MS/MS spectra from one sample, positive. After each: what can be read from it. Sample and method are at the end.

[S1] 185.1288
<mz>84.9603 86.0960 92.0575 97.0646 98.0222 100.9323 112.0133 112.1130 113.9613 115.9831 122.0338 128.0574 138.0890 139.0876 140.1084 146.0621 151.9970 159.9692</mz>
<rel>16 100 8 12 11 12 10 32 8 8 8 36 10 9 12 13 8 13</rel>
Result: Best ion formula, uncertain: C9H17N2O2+. Estimated probability 0.85. tR 147 s.

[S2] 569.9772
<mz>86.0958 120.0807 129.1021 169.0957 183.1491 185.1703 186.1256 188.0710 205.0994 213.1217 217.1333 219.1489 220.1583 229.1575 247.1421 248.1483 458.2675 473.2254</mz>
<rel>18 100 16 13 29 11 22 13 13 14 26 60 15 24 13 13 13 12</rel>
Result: Low-mass fragments fit 129.1021 C6H13N2O+, 120.0807 C8H10N+, 86.0958 C5H12N+. tR 163 s.

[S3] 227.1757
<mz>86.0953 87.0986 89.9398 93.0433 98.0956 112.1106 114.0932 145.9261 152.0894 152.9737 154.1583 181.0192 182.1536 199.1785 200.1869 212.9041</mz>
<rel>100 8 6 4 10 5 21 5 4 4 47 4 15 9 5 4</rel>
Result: Precursor loses CH3NO to 182.1536. The ion is C12H23N2O2+. Class: Carboxylic acids and derivatives. A better scan would help confirm this. Estimated probability 0.97. tR 191 s.
Chance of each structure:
- Leucylleucine, CC(C)CC(N)C(=O)NC(CC(C)C)C(=O)O as [M+H-H2O]+ (0.10)
- Cyclo(L-leucyl-leucyl), CC(C)CC1NC(=O)C(CC(C)C)NC1=O as [M+H]+ (0.06)
- Cyclo-(Leu-Ile), CCC(C)C1N=C(O)C(CC(C)C)N=C1O as [M+H]+ (0.05)
- other (0.79)

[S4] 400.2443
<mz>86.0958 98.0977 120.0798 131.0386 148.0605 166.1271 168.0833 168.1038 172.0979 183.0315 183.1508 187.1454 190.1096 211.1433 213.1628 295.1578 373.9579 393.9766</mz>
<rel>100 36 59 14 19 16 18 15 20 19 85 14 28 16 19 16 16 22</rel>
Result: Best ion formula, uncertain: C19H34N3O6+. tR 160 s.

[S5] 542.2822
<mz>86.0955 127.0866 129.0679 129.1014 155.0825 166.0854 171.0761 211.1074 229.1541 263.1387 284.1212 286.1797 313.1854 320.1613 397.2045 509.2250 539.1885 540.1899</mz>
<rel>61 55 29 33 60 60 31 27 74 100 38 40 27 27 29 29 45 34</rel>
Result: Best ion formula, uncertain: C24H40N5O9+. This ion alone may not settle the call. Estimated probability 0.58. tR 156 s.

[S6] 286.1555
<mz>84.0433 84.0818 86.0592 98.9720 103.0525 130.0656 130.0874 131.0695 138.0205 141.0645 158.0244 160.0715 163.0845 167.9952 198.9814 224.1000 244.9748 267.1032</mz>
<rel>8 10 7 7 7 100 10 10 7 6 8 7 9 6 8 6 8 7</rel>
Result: Best ion formula, uncertain: C16H20N3O2+. Estimated probability 0.62. tR 178 s.

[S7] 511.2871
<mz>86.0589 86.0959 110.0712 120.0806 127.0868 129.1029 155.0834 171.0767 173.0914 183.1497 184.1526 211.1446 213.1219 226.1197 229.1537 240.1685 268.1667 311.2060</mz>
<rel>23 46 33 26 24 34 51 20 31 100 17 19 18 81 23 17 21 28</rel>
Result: Best ion formula, uncertain: C23H39N6O7+. Estimated probability 0.55. tR 144 s.

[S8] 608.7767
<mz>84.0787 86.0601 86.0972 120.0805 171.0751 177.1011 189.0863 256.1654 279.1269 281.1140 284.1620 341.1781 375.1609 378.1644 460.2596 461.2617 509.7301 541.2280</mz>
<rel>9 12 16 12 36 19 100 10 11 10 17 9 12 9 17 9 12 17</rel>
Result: Low-mass fragments fit 120.0805 C8H10N+, 86.0601 C4H8NO+. tR 151 s.

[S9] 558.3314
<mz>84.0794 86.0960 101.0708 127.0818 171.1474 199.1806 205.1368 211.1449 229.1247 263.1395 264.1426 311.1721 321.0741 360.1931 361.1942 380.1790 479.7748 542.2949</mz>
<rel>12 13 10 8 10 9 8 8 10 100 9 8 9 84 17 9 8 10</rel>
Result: [M+H]+ of C29H43N5O6; probably CC(C)C(N)C(=O)NC(C(=O)N1CCCC1C(=O)N1CCCC1C(=O)NC(Cc1ccccc1)C(=O)O)C(C)C or a near isomer. Class: Polypeptides. A better scan would help confirm this. Estimated probability 0.70. tR 163 s.
Chance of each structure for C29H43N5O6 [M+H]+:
- CC(C)C(N)C(=O)NC(C(=O)N1CCCC1C(=O)N1CCCC1C(=O)NC(Cc1ccccc1)C(=O)O)C(C)C (0.70)
- other (0.30)

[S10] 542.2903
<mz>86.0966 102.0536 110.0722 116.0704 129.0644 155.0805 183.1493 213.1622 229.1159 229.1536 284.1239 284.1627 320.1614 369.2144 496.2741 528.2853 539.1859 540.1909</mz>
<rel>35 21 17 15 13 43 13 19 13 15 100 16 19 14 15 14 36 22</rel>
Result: Low-mass fragments fit 116.0704 C5H10NO2+, 86.0966 C5H12N+. tR 155 s.

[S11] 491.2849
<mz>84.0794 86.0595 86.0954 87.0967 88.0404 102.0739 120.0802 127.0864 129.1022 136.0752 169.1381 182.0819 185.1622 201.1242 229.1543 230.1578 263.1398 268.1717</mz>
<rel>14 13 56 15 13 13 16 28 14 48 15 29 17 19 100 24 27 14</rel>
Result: Ion C25H39N4O6+, likely [M+H]+ of C25H38N4O6; structure open. A better scan would help confirm this. Estimated probability 0.71. tR 156 s.
Chance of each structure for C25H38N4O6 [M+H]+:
- tyrosyl-l-valyl-l-prolyl-l-leucine, CC(C)CC(NC(=O)C1CCCN1C(=O)C(NC(=O)C(N)Cc1ccc(O)cc1)C(C)C)C(=O)O (0.18)
- CCC(C)C(NC(=O)C1CCCN1C(=O)C(NC(=O)C(N)Cc1ccc(O)cc1)C(C)C)C(=O)O (in silico) (0.03)
- other (0.79)

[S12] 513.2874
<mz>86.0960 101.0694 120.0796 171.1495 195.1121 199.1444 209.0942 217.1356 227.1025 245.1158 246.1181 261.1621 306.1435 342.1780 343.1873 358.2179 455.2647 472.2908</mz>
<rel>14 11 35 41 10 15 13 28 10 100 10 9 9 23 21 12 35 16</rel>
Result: Low-mass fragments fit 171.1495 C9H19N2O+, 86.0960 C5H12N+. tR 173 s.

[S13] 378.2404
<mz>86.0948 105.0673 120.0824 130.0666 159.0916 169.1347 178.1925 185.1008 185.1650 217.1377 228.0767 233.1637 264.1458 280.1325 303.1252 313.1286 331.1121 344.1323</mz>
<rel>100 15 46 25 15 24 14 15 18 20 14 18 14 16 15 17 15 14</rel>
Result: The ion is C20H32N3O4+. A better scan would help confirm this. Much of the strong signal is not assigned to this ion. tR 161 s.

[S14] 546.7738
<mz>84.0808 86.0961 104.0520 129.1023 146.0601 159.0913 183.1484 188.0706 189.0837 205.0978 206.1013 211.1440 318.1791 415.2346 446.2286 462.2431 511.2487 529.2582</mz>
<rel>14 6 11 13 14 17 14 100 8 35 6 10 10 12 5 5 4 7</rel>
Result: Low-mass fragments fit 159.0913 C10H11N2+, 129.1023 C6H13N2O+, 86.0961 C5H12N+, 84.0808 C5H10N+. tR 160 s.

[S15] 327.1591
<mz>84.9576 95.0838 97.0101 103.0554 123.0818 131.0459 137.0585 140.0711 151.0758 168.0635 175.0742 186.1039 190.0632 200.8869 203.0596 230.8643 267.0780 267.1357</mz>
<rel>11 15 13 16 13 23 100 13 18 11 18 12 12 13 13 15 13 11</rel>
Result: Best ion formula, uncertain: C20H23O4+. Much of the strong signal is not assigned to this ion. tR 185 s.

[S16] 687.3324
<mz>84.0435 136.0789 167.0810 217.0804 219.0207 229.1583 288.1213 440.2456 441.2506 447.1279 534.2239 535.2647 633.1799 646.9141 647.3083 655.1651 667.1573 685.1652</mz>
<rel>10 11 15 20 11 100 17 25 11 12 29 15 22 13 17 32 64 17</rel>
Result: Low-mass fragments fit 167.0810 C8H11N2O2+. tR 171 s.

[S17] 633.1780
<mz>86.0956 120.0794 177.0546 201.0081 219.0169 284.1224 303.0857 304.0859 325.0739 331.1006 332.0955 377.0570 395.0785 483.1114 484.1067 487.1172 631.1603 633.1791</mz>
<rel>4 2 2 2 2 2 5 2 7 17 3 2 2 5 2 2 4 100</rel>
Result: Precursor loses C6H10O4 to 487.1172. tR 170 s.

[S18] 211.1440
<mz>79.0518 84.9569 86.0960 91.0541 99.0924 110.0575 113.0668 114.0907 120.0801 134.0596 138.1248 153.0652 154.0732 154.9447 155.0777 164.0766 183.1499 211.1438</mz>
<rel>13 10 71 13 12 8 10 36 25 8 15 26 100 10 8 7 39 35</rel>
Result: Precursor loses C3H9NO2 to 120.0801. [M+H]+ of C11H18N2O2; a weak lead is Cyclo(proline-leucine), CC(C)CC1NC(=O)C2CCCN2C1=O or something close to it. Estimated probability 0.58. tR 156 s.
Chance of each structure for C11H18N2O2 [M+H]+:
- Cyclo(proline-leucine), CC(C)CC1NC(=O)C2CCCN2C1=O (0.58)
- other (0.42)

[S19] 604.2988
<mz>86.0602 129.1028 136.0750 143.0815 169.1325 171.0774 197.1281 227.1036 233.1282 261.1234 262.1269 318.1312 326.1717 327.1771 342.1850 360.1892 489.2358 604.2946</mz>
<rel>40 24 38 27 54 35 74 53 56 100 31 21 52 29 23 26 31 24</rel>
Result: [M+H]+ of C29H41N5O9; a weak lead is beta-casochemotide-1, CC(C)C(NC(=O)C1CCCN1C(=O)C(N)Cc1ccc(O)cc1)C(=O)NC(CCC(=O)O)C(=O)N1CCCC1C(=O)O or something close to it. Class: Polypeptides. Estimated probability 0.62. tR 145 s.
Chance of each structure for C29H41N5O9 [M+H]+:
- beta-casochemotide-1, CC(C)C(NC(=O)C1CCCN1C(=O)C(N)Cc1ccc(O)cc1)C(=O)NC(CCC(=O)O)C(=O)N1CCCC1C(=O)O (0.62)
- other (0.38)

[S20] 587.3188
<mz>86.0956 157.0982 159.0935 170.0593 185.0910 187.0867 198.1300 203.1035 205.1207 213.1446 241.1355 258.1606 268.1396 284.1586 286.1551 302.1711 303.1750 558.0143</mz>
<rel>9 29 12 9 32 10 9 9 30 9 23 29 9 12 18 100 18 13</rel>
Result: Best ion formula, uncertain: C29H43N6O7+. A better scan would help confirm this. Estimated probability 0.72. tR 158 s.

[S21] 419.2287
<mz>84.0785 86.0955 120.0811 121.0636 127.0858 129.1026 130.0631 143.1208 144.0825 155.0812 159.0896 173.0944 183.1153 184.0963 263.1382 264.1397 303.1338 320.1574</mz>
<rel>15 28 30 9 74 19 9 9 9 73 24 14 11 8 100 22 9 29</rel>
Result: Best ion formula, uncertain: C21H31N4O5+. Estimated probability 0.52. tR 153 s.

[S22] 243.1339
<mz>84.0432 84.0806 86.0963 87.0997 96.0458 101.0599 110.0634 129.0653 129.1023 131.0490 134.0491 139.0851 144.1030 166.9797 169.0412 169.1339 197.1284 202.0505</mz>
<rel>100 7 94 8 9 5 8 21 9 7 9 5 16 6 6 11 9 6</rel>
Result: Precursor loses C2H2O3 to 169.1339. Ion C11H19N2O4+, likely [M+H]+ of C11H18N2O4; structure open. A better scan would help confirm this. Estimated probability 0.75. tR 149 s.

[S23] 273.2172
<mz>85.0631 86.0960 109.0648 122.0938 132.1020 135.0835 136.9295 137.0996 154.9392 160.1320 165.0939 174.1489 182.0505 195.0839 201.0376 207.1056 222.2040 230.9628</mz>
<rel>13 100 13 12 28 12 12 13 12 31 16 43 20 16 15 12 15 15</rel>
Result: Best ion formula, uncertain: C14H29N2O3+. Much of the strong signal is not assigned to this ion. tR 181 s.

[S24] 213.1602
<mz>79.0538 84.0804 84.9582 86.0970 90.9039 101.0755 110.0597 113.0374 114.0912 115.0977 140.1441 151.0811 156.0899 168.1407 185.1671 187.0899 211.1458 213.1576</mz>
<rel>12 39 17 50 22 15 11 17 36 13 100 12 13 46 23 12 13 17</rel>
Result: Best ion formula, uncertain: C11H21N2O2+. Estimated probability 0.82. tR 172 s.

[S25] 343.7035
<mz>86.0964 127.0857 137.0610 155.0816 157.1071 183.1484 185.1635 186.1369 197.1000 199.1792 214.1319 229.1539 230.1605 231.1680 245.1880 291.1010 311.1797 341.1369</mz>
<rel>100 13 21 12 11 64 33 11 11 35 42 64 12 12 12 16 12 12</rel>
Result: Low-mass fragments fit 86.0964 C5H12N+. tR 154 s.

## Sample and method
Mass spectrometer: maXis
Run details: run type: medium control; method: polar C18 reverse phase, positive ESI, maXis Q-ToF; extract: methanol; time: 72 h anaerobic incubation
Dataset: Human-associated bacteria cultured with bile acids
